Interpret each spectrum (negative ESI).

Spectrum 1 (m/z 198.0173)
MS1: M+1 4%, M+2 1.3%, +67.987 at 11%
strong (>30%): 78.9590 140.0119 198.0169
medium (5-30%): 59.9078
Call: Likely formula C4H10NO6P ([M-H]-, ion C4H9NO6P-). (p = 0.83). Elutes at 7.5 min. Collision energy 33.
Fragment ions: 198.0169 C4H9NO6P- precursor | 140.0119 C2H7NO4P- | 78.9590 O3P-
Possible structures for C4H10NO6P [M-H]- (probability): 0.37 o-Phosphothreonine, CC(OP(=O)(O)O)C(N)C(=O)O | 0.04 2-[2-aminoethoxy(hydroxy)phosphoryl]oxyacetic acid, NCCOP(=O)(O)OCC(=O)O | 0.03 o-phosphohomoserine, NC(CCOP(=O)(O)O)C(=O)O | 0.56 not listed

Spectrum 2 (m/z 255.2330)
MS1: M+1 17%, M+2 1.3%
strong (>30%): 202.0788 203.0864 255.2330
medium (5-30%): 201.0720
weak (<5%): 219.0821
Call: Likely formula C16H32O2 ([M-H]-, ion C16H31O2-). Much of the strong signal is not assigned to this ion. Elutes at 7.8 min. Collision energy 33.

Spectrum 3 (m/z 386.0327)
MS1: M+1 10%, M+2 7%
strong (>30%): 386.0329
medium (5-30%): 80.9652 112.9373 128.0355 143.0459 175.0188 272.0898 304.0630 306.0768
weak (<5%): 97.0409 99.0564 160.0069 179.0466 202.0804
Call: Precursor loses SO3 to 306.0768. By mass alone: 143.0459 C5H7N2O3-, 128.0355 C5H6NO3-, 99.0564 C4H7N2O-, 97.0409 C4H5N2O-. Elutes at 7.7 min. Collision energy 33.

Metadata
MS platform: Thermo Orbitrap Exploris 120
Sample metadata: run type: pooled QC; chromatography: HILIC; ACQUITY UPLC BEH Amide (150 x 2.1 mm, 1.7 μm); material: Colon
Study: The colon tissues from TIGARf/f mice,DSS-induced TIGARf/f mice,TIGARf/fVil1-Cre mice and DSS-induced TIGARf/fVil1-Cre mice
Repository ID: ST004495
